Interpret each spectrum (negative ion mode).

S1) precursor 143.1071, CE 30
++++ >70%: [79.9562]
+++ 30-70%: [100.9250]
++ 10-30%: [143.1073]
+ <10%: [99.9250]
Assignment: Reads as inorganic or metal-containing ion. (p = 0.80) The spectrum may be mixed. Retention time: 15.4 min.

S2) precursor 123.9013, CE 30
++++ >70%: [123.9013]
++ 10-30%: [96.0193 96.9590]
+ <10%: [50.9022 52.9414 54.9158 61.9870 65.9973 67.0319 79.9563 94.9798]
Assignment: Reads as inorganic or metal-containing ion. This scan alone may not settle the call. (p = 0.58). Retention time: 15.4 min.

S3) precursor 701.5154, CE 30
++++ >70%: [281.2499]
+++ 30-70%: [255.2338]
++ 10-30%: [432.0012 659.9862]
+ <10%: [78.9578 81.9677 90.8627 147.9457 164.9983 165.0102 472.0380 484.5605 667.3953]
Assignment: Composition C39H74O8P-; not identified further. This scan alone may not settle the call. Retention time: 15.4 min.

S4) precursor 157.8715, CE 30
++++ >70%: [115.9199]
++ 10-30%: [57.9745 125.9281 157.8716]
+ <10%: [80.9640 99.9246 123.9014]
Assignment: Reads as inorganic or metal-containing ion. (p = 0.80) The spectrum may be mixed. Retention time: 15.4 min.

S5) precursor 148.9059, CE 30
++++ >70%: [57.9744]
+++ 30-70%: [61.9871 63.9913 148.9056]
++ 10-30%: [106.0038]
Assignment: Reads as inorganic or metal-containing ion. (p = 0.80). Retention time: 15.4 min.

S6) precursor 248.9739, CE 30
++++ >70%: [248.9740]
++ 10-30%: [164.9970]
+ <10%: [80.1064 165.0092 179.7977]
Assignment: Reads as inorganic or metal-containing ion. This scan alone may not settle the call. (p = 0.77). Retention time: 15.4 min.

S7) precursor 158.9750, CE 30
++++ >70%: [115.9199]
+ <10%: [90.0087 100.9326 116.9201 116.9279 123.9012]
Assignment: Reads as inorganic or metal-containing ion. (p = 0.80). Retention time: 15.4 min.

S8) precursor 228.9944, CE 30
++++ >70%: [112.9846 [C2F3O2-]]
++ 10-30%: [61.9870 163.8112 165.0047 165.0292]
Assignment: Tentative composition C4H3F6O4-. (p = 0.80). Retention time: 15.3 min.

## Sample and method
Organism: Homo sapiens
Acquired on: Thermo Q Exactive Orbitrap
Strain: T24 bladder cancer cell line
Method: negative mode, reversed phase
Time: 24 h
Treatment: normoxia (control)
Material: cultured cells
Run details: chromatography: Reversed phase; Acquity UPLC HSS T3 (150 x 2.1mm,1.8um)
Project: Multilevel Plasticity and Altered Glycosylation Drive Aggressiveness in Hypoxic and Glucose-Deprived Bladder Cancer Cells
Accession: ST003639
